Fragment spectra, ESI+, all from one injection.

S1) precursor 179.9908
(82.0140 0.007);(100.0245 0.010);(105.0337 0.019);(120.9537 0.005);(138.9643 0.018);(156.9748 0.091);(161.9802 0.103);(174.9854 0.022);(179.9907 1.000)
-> Reads as inorganic or metal-containing ion. Energy setting: 15.

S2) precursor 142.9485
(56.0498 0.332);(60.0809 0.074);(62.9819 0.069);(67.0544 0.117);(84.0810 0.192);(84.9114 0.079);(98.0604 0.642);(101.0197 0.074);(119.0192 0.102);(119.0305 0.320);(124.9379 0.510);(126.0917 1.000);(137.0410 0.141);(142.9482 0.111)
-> Losses from the precursor: H2O to 124.9379. No formula scored well. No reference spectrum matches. Energy setting: 30.

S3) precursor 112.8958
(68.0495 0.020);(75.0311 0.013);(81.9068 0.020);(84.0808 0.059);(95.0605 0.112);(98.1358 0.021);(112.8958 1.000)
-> No formula scored well. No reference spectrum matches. Energy setting: 30.

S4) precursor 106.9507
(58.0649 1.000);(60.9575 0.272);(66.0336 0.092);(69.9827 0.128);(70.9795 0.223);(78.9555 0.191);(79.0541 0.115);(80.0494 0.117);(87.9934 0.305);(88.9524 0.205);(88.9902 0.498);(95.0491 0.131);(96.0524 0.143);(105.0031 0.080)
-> Losses from the precursor: CO to 78.9555. No formula scored well. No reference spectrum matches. Energy setting: 30.

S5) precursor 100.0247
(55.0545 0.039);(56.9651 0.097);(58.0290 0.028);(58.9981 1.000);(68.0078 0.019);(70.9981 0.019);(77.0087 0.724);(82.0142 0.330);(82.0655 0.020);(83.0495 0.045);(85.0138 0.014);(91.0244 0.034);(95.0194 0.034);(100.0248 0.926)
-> Likely magnesium adduct ion: MgC2H6NO2+. Energy setting: 30.

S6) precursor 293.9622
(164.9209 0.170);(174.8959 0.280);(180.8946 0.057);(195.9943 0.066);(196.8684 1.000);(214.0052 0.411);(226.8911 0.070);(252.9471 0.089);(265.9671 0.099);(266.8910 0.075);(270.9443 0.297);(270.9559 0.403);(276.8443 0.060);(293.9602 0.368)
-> Reads as inorganic or metal-containing ion. Energy setting: 15.

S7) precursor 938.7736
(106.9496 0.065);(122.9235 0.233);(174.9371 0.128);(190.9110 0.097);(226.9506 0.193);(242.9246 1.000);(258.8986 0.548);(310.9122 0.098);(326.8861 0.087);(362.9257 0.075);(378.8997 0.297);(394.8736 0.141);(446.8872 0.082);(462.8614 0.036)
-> Likely salt cluster ion: C13H13O26Na12K2+. Energy setting: 25.

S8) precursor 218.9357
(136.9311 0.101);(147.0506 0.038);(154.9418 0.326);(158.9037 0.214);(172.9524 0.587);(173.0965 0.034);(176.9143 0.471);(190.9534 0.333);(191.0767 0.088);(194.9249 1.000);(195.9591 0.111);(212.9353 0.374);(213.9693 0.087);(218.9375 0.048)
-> Reads as inorganic or metal-containing ion. Energy setting: 20.

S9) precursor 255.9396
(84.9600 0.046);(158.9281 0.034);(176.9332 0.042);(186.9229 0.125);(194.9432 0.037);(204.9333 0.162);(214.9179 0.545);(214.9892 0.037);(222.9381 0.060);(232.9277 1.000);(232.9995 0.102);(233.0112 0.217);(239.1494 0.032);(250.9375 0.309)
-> Reads as inorganic or metal-containing ion. Energy setting: 20.

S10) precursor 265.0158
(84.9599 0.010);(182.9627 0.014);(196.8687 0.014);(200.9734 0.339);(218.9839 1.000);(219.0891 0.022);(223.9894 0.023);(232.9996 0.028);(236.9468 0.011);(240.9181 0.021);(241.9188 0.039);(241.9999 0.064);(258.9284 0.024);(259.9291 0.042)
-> Reads as metal adduct ion. Energy setting: 20.

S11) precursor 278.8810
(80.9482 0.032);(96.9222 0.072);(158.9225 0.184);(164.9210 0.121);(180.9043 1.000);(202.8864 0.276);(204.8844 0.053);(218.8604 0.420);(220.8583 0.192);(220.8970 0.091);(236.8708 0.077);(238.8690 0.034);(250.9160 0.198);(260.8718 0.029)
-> Reads as inorganic or metal-containing ion. Energy setting: 20.

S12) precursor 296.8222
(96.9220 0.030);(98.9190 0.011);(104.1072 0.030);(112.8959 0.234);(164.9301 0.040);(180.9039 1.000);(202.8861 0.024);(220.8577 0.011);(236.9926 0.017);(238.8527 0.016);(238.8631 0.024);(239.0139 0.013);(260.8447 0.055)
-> Reads as inorganic or metal-containing ion. Energy setting: 20.

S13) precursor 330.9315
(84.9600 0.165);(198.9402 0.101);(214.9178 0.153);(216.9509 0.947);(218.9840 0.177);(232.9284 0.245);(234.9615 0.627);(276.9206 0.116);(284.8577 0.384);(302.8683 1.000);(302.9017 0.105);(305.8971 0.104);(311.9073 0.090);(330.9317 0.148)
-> Reads as inorganic or metal-containing ion. Energy setting: 20.

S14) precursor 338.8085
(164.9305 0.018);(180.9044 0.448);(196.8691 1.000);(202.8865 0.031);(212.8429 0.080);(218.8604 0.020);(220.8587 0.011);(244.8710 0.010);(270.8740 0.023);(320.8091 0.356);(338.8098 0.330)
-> Reads as inorganic or metal-containing ion. Energy setting: 20.

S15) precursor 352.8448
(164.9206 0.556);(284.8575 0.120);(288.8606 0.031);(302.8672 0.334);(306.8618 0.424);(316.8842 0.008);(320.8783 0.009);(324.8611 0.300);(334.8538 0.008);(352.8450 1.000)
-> Reads as inorganic or metal-containing ion. Energy setting: 20.

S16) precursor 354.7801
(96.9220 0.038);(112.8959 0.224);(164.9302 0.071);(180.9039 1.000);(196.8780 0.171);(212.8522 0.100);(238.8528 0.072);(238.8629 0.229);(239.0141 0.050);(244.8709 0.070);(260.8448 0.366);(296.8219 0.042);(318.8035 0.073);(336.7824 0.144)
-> Reads as inorganic or metal-containing ion. Energy setting: 20.

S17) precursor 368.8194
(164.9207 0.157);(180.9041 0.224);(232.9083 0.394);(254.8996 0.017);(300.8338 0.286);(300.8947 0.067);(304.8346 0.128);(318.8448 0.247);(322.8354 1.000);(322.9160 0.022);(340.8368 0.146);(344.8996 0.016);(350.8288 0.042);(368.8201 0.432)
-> Reads as inorganic or metal-containing ion. Energy setting: 20.

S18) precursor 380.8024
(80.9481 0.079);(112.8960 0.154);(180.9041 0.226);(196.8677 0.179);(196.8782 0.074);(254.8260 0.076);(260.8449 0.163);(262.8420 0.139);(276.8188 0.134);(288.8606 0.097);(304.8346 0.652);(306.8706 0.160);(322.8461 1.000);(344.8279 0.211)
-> Reads as inorganic or metal-containing ion. Energy setting: 20.

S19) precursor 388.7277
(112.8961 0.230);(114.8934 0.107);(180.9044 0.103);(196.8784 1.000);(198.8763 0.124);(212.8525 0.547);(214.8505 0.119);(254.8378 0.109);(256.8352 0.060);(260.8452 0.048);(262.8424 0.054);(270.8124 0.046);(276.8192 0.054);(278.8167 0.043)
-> Reads as inorganic or metal-containing ion. Energy setting: 20.

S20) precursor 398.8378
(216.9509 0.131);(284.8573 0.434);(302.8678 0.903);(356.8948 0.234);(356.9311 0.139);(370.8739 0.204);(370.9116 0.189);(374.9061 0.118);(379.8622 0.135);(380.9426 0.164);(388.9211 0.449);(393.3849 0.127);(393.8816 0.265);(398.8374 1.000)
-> Reads as inorganic or metal-containing ion. Energy setting: 20.

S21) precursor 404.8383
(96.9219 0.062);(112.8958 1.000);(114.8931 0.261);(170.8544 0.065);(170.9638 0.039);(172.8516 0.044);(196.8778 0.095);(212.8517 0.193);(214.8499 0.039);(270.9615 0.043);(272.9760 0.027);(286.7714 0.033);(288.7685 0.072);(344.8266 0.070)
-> Reads as inorganic or metal-containing ion. Energy setting: 20.

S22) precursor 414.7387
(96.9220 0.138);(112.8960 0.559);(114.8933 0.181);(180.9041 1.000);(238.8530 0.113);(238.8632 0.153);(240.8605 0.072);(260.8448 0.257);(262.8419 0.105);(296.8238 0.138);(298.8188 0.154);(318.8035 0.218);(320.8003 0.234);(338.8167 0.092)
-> Reads as inorganic or metal-containing ion. Energy setting: 20.

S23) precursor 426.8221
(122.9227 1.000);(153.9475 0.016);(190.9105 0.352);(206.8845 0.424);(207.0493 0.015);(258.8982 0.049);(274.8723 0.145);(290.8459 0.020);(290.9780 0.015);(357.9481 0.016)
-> Reads as inorganic or metal-containing ion. Energy setting: 20.

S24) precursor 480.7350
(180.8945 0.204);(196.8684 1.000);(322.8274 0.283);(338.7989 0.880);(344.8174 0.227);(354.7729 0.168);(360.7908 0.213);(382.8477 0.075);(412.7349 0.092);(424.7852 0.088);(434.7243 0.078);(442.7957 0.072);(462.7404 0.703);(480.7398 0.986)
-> Reads as inorganic or metal-containing ion. Energy setting: 20.

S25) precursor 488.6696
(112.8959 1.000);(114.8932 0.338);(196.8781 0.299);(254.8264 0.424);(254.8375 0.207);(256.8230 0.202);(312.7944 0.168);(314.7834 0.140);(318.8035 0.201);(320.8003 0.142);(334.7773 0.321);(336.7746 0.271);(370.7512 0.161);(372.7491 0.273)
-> Reads as inorganic or metal-containing ion. Energy setting: 20.

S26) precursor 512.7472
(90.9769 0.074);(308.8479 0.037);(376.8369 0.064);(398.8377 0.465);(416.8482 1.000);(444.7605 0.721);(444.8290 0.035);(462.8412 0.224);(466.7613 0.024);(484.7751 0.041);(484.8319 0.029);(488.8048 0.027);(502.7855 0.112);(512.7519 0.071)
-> Reads as inorganic or metal-containing ion. Energy setting: 20.

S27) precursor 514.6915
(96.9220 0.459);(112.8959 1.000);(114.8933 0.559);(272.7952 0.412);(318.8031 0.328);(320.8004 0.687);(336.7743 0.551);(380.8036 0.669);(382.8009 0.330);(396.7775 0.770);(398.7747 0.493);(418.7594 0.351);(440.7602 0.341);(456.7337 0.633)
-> Reads as inorganic or metal-containing ion. Energy setting: 20.

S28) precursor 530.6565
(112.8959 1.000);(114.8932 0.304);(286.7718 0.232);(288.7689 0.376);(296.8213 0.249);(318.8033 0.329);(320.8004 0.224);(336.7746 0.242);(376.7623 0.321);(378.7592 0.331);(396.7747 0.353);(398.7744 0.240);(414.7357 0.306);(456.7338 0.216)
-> Reads as inorganic or metal-containing ion. Energy setting: 20.

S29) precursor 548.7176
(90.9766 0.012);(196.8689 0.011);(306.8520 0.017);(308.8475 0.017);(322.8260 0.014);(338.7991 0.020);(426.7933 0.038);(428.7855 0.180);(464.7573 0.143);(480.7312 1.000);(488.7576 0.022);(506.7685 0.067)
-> Reads as inorganic or metal-containing ion. Energy setting: 20.

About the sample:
Source given for the study: Homo sapiens
Dataset: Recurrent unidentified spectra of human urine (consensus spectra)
